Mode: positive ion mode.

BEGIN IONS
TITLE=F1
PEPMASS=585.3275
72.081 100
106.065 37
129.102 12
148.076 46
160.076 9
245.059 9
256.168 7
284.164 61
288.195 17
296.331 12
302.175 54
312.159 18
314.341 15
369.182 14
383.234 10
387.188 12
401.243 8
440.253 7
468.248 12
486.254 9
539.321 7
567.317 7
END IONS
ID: Best ion formula, uncertain: C31H45N4O7+. A better scan would help confirm this. (p = 0.83). RT = 10.8 min.
Peak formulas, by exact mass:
- 72.081 C4H10N+
- 106.065 C7H8N+
- 129.102 C6H13N2O+
- 148.076 C9H10NO+
- 160.076 C10H10NO+
- 284.164 C18H22NO2+
- 288.195 C18H26NO2+
- 302.175 C18H24NO3+
- 312.159 C19H22NO3+
- 369.182 C21H25N2O4+
- 383.234 C23H31N2O3+
- 387.188 C16H27N4O7+
- 401.243 C23H33N2O4+
- 440.253 C25H34N3O4+
- 468.248 C26H34N3O5+
- 567.317 C31H43N4O6+

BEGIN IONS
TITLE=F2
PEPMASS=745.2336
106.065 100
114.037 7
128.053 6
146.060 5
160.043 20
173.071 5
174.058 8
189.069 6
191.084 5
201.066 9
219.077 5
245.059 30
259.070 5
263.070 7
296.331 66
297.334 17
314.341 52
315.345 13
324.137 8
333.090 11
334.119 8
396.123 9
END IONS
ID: Likely formula C33H40N6O10S2 ([M+H]+, ion C33H41N6O10S2+). (p = 0.76). RT = 10.9 min.
Peak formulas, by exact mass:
- 106.065 C7H8N+
- 114.037 C5H8NS+
- 128.053 C6H10NS+
- 146.060 C9H8NO+
- 160.043 C6H10NO2S+
- 173.071 C10H9N2O+
- 174.058 C7H12NO2S+
- 219.077 C11H11N2O3+
- 324.137 C15H22N3O3S+
Structure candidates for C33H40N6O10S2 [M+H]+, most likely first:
- CC1(C)SC(C(NC(=O)C(NC(=O)C(NC(=O)C(NC=O)c2ccccc2)C2NC(C(=O)O)C(C)(C)S2)c2ccccc2)C(=O)O)NC1C(=O)O (in silico): 0.11
- CC1(C)SC(CN(C(=O)O)C(=O)C(NC(=O)C(NC(=O)C(NC=O)c2ccccc2)C2NC(C(=O)O)C(C)(C)S2)c2ccccc2)NC1C(=O)O (in silico): 0.05
- other: 0.84

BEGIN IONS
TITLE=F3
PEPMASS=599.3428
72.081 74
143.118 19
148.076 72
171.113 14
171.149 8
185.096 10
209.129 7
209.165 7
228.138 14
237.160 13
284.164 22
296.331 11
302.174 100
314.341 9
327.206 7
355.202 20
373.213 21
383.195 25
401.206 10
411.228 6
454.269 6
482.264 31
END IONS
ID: Best ion formula, uncertain: C32H47N4O7+. (p = 0.54). RT = 10.9 min.
Peak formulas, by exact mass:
- 72.081 C4H10N+
- 143.118 C7H15N2O+
- 148.076 C9H10NO+
- 171.113 C8H15N2O2+
- 171.149 C9H19N2O+
- 185.096 C13H13O+
- 209.129 C11H17N2O2+
- 209.165 C12H21N2O+
- 228.138 C15H18NO+
- 237.160 C13H21N2O2+
- 284.164 C18H22NO2+
- 302.174 C18H24NO3+
- 327.206 C20H27N2O2+
- 355.202 C21H27N2O3+
- 373.213 C21H29N2O4+
- 383.195 C19H29NO7+•
- 401.206 C22H29N2O5+
- 411.228 C24H31N2O4+
- 454.269 C26H36N3O4+
- 482.264 C27H36N3O5+

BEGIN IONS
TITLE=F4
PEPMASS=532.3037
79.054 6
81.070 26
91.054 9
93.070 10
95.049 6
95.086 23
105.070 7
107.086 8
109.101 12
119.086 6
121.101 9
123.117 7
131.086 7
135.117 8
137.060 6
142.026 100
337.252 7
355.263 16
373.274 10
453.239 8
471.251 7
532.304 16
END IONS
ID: Likely formula C26H46NO8P ([M+H]+, ion C26H47NO8P+). (p = 0.82). RT = 10.9 min.
Peak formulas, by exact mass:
- 79.054 C6H7+
- 81.070 C6H9+
- 91.054 C7H7+
- 93.070 C7H9+
- 95.049 C6H7O+
- 95.086 C7H11+
- 105.070 C8H9+
- 107.086 C8H11+
- 109.101 C8H13+
- 119.086 C9H11+
- 121.101 C9H13+
- 123.117 C9H15+
- 131.086 C10H11+
- 135.117 C10H15+
- 137.060 C8H9O2+
- 142.026 C2H9NO4P+
- 337.252 C24H33O+
- 355.263 C24H35O2+
- 373.274 C24H37O3+
- 453.239 C24H38O6P+
- 471.251 C24H40O7P+
- 532.304 C26H47NO8P+ precursor
Structure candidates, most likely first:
- CC1CCCC=CCCCCCCCCC(O)CC2OC2C(OP(=O)(O)OCCN)CC=CC(=O)O1 as [M+H]+ (in silico): 0.10
- JBIR-19, CC1CCCC=CCCCCCCCCC(O)C(O)C2OC2C(OP(=O)(O)OCCN)CCCC(=O)O1 as [M+H-H2O]+: 0.04
- CC1CCCC=CCCCCCCCCCC(O)C2OC2C(OP(=O)(O)OCCN)CC=CC(=O)O1 as [M+H]+ (in silico): 0.03
- other: 0.83

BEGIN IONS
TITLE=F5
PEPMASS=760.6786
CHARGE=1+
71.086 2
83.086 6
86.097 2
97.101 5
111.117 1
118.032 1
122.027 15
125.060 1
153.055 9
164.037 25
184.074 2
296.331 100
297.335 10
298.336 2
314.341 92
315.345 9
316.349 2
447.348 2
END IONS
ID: Low-mass fragments fit 153.055 C8H9O3+, 83.086 C6H11+. No formula scored well. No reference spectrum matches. RT = 10.9 min

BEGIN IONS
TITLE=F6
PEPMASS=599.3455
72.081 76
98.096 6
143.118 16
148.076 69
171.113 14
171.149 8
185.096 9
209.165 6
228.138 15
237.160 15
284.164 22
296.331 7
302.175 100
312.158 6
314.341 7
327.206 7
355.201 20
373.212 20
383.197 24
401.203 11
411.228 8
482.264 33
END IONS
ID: Best ion formula, uncertain: C32H47N4O7+. (p = 0.54). RT = 10.9 min.
Peak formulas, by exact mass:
- 72.081 C4H10N+
- 98.096 C6H12N+
- 143.118 C7H15N2O+
- 148.076 C9H10NO+
- 171.113 C8H15N2O2+
- 171.149 C9H19N2O+
- 185.096 C13H13O+
- 209.165 C12H21N2O+
- 228.138 C15H18NO+
- 237.160 C13H21N2O2+
- 284.164 C18H22NO2+
- 302.175 C18H24NO3+
- 327.206 C20H27N2O2+
- 355.201 C21H27N2O3+
- 373.212 C21H29N2O4+
- 383.197 C22H27N2O4+
- 401.203 C17H29N4O7+
- 411.228 C24H31N2O4+
- 482.264 C27H36N3O5+

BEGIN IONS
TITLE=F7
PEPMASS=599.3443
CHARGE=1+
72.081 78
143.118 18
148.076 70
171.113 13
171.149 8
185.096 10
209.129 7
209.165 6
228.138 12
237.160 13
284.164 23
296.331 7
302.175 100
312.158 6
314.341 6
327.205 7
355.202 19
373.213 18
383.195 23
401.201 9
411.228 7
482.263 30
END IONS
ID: Best ion formula, uncertain: C32H47N4O7+. (p = 0.54). RT = 10.9 min.
Peak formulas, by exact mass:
- 72.081 C4H10N+
- 143.118 C7H15N2O+
- 148.076 C9H10NO+
- 171.113 C8H15N2O2+
- 171.149 C9H19N2O+
- 185.096 C13H13O+
- 209.129 C11H17N2O2+
- 209.165 C12H21N2O+
- 228.138 C15H18NO+
- 237.160 C13H21N2O2+
- 284.164 C18H22NO2+
- 302.175 C18H24NO3+
- 327.205 C20H27N2O2+
- 355.202 C21H27N2O3+
- 373.213 C21H29N2O4+
- 383.195 C22H27N2O4+
- 411.228 C24H31N2O4+
- 482.263 C27H36N3O5+

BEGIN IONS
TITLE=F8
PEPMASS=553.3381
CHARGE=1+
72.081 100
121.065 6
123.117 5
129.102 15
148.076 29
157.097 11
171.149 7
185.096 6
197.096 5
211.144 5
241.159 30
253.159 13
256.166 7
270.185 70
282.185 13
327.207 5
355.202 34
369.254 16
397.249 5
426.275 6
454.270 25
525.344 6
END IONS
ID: Low-mass fragments fit 171.149 C9H19N2O+, 157.097 C7H13N2O2+, 129.102 C6H13N2O+, 121.065 C8H9O+, 72.081 C4H10N+. Candidate ion formulas, none certain: C31H45N4O5+ (100% of fragment height). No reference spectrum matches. RT = 10.9 min

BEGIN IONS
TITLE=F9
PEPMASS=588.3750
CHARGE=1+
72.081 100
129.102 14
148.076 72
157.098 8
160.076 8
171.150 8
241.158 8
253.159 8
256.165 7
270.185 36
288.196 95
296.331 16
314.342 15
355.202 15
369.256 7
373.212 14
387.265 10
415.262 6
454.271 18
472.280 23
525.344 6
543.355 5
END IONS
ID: Candidate ion formulas, none certain: C31H50N5O6+ (97% of fragment height). Top candidate: [M+H]+ of C31H49N5O6. Under C31H50N5O6+: assigned ions: 543.355 C30H47N4O5+, 525.344 C30H45N4O4+, 472.280 C26H38N3O5+, 454.271 C26H36N3O4+, 387.265 C23H35N2O3+, 373.212 C21H29N2O4+, 355.202 C21H27N2O3+, 314.342 C20H44NO+, 296.331 C20H42N+, 288.196 C18H26NO2+, 270.185 C18H24NO+, 256.165 C12H22N3O3+, 253.159 C18H21O+, 241.158 C17H21O+, 171.150 C9H19N2O+, 160.076 C10H10NO+, 157.098 C7H13N2O2+, 148.076 C9H10NO+, 129.102 C6H13N2O+, 72.081 C4H10N+. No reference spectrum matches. RT = 11.0 min

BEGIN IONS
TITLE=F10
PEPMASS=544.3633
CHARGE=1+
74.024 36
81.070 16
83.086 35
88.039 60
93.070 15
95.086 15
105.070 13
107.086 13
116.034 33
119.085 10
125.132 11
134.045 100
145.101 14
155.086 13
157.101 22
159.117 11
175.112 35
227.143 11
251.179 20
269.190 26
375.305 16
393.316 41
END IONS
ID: Best ion formula, uncertain: C32H50NO6+. (p = 0.53). RT = 11.0 min.
Peak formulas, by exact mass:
- 74.024 C2H4NO2+
- 81.070 C6H9+
- 83.086 C6H11+
- 88.039 C3H6NO2+
- 93.070 C7H9+
- 95.086 C7H11+
- 105.070 C8H9+
- 107.086 C8H11+
- 116.034 C4H6NO3+
- 119.085 C9H11+
- 125.132 C9H17+
- 134.045 C4H8NO4+
- 145.101 C11H13+
- 155.086 C12H11+
- 157.101 C12H13+
- 159.117 C12H15+
- 175.112 C12H15O+
- 227.143 C16H19O+
- 251.179 C19H23+
- 269.190 C19H25O+
- 375.305 C28H39+
- 393.316 C28H41O+

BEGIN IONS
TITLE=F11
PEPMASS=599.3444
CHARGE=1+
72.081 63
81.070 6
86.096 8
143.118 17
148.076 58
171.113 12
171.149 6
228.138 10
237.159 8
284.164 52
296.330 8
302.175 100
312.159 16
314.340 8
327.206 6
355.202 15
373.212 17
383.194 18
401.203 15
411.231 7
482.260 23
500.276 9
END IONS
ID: Best ion formula, uncertain: C32H47N4O7+. (p = 0.54). RT = 11.1 min.
Peak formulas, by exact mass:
- 72.081 C4H10N+
- 81.070 C6H9+
- 86.096 C5H12N+
- 143.118 C7H15N2O+
- 148.076 C9H10NO+
- 171.113 C8H15N2O2+
- 171.149 C9H19N2O+
- 228.138 C15H18NO+
- 237.159 C13H21N2O2+
- 284.164 C18H22NO2+
- 302.175 C18H24NO3+
- 312.159 C19H22NO3+
- 327.206 C20H27N2O2+
- 355.202 C21H27N2O3+
- 373.212 C21H29N2O4+
- 401.203 C17H29N4O7+
- 411.231 C29H31O2+
- 500.276 C27H38N3O6+

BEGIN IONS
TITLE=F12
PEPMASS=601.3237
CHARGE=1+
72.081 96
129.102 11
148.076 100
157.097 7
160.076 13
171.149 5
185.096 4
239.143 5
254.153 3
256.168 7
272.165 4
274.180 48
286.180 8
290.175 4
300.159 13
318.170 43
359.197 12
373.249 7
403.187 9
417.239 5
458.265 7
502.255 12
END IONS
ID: Low-mass fragments fit 157.097 C7H13N2O2+, 129.102 C6H13N2O+, 72.081 C4H10N+. Candidate ion formulas, none certain: C31H45N4O8+ (100% of fragment height). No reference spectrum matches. RT = 11.1 min

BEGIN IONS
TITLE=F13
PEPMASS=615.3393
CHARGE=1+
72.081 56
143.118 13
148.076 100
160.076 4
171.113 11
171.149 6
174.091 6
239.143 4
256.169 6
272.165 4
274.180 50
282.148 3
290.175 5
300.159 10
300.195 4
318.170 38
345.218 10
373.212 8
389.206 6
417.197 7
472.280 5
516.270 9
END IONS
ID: Best ion formula, uncertain: C32H47N4O8+. (p = 0.50). RT = 11.2 min.
Peak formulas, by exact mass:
- 72.081 C4H10N+
- 143.118 C7H15N2O+
- 148.076 C9H10NO+
- 171.113 C8H15N2O2+
- 171.149 C9H19N2O+
- 174.091 C11H12NO+
- 239.143 C17H19O+
- 256.169 C17H22NO+
- 274.180 C17H24NO2+
- 290.175 C17H24NO3+
- 300.159 C18H22NO3+
- 318.170 C18H24NO4+
- 345.218 C20H29N2O3+
- 373.212 C21H29N2O4+
- 389.206 C21H29N2O5+
- 417.197 C17H29N4O8+
- 472.280 C26H38N3O5+
- 516.270 C27H38N3O7+

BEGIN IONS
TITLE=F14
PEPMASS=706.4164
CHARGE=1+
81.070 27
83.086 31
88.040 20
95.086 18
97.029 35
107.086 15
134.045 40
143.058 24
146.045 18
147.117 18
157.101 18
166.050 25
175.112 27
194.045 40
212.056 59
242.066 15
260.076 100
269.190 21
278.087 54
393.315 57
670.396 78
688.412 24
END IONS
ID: Best ion formula, uncertain: C38H60NO11+. (p = 0.68). RT = 11.5 min.
Peak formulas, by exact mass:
- 81.070 C6H9+
- 83.086 C6H11+
- 88.040 C3H6NO2+
- 95.086 C7H11+
- 97.029 C5H5O2+
- 107.086 C8H11+
- 134.045 C4H8NO4+
- 146.045 C5H8NO4+
- 147.117 C11H15+
- 157.101 C12H13+
- 166.050 C8H8NO3+
- 175.112 C12H15O+
- 194.045 C9H8NO4+
- 212.056 C9H10NO5+
- 242.066 C10H12NO6+
- 260.076 C10H14NO7+
- 269.190 C19H25O+
- 278.087 C10H16NO8+
- 393.315 C28H41O+
- 670.396 C38H56NO9+

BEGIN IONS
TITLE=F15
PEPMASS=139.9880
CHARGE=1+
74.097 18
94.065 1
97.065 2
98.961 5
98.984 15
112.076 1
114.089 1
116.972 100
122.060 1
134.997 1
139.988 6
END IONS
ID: Likely inorganic or metal-containing ion. (p = 0.80). RT = 11.7 min

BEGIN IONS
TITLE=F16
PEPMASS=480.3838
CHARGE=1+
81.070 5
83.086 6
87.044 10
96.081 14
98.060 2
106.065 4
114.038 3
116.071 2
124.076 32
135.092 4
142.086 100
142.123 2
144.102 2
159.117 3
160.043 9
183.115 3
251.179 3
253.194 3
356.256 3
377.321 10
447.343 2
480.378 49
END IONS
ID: Candidate ion formulas, none certain: C32H50NO2+ (81% of fragment height). Under C32H50NO2+: assigned ions: 377.321 C28H41+, 142.086 C7H12NO2+, 124.076 C7H10NO+, 106.065 C7H8N+, 96.081 C6H10N+, 87.044 C4H7O2+, 83.086 C6H11+, 81.070 C6H9+. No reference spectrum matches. RT = 11.8 min

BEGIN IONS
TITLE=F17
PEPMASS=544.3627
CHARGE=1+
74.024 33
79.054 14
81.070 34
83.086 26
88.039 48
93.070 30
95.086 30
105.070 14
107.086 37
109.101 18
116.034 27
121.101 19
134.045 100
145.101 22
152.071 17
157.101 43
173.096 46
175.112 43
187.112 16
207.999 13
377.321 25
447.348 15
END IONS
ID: Likely formula C32H49NO6 ([M+H]+, ion C32H50NO6+). (p = 0.90). RT = 11.8 min.
Peak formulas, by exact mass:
- 74.024 C2H4NO2+
- 79.054 C6H7+
- 81.070 C6H9+
- 83.086 C6H11+
- 88.039 C3H6NO2+
- 93.070 C7H9+
- 95.086 C7H11+
- 105.070 C8H9+
- 107.086 C8H11+
- 109.101 C8H13+
- 116.034 C4H6NO3+
- 121.101 C9H13+
- 134.045 C4H8NO4+
- 145.101 C11H13+
- 152.071 C8H10NO2+
- 157.101 C12H13+
- 173.096 C12H13O+
- 175.112 C12H15O+
- 187.112 C13H15O+
- 377.321 C28H41+
- 447.348 C28H47O4+

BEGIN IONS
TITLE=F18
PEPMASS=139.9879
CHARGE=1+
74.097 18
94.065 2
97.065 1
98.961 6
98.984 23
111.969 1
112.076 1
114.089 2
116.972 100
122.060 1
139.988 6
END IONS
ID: Likely inorganic or metal-containing ion. (p = 0.80). RT = 11.8 min

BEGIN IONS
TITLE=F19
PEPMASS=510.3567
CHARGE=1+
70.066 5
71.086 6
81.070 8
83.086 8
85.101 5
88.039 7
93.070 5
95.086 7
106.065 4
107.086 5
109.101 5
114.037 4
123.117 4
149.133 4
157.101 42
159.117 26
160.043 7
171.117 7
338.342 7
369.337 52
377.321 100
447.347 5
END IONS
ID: Best ion formula, uncertain: C32H48NO4+. (p = 0.88). RT = 11.9 min.
Peak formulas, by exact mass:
- 70.066 C4H8N+
- 71.086 C5H11+
- 81.070 C6H9+
- 83.086 C6H11+
- 85.101 C6H13+
- 88.039 C3H6NO2+
- 93.070 C7H9+
- 95.086 C7H11+
- 106.065 C7H8N+
- 107.086 C8H11+
- 109.101 C8H13+
- 123.117 C9H15+
- 149.133 C11H17+
- 157.101 C12H13+
- 159.117 C12H15+
- 171.117 C13H15+
- 377.321 C28H41+

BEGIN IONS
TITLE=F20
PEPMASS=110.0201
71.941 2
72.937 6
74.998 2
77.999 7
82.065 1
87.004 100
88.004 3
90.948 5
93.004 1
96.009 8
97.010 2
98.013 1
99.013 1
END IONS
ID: Probably not a sample metabolite as such: magnesium adduct ion, MgC2H4N3O+. A better scan would help confirm this. (p = 0.90). RT = 11.9 min

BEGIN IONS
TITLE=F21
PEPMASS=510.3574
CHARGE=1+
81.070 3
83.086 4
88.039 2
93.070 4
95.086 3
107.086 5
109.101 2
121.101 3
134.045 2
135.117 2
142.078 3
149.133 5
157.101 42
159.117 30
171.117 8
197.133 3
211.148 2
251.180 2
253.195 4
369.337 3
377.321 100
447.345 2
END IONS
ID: Best ion formula, uncertain: C32H48NO4+. (p = 0.88). RT = 12.1 min.
Peak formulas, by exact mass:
- 93.070 C7H9+
- 107.086 C8H11+
- 149.133 C11H17+
- 157.101 C12H13+
- 159.117 C12H15+
- 171.117 C13H15+
- 377.321 C28H41+

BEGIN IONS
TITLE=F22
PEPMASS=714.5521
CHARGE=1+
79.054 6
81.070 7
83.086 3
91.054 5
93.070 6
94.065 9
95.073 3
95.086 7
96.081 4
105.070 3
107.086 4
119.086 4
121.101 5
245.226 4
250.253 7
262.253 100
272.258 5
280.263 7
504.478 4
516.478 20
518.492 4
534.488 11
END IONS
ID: A weak lead: HexCer 34:2;O3, C40H75NO9, [M+H]+. (p = 0.63). RT = 12.1 min.
Peak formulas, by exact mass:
- 79.054 C6H7+
- 81.070 C6H9+
- 91.054 C7H7+
- 93.070 C7H9+
- 94.065 C6H8N+
- 95.086 C7H11+
- 107.086 C8H11+
- 119.086 C9H11+
- 121.101 C9H13+
- 245.226 C18H29+
- 250.253 C17H32N+
- 262.253 C18H32N+
- 272.258 C16H34NO2+
- 280.263 C18H34NO+
- 516.478 C34H62NO2+
- 534.488 C34H64NO3+

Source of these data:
Species: Penicillium
Acquired on: Q Exactive
Preparation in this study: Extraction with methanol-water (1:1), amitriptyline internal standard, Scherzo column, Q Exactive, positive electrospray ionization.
Time: 1 month
Material: fungal Mycelia
Extract: methanol-water (1:1)
Method: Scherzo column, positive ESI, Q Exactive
Title: Tomato Endophyte Positive Mode
Repository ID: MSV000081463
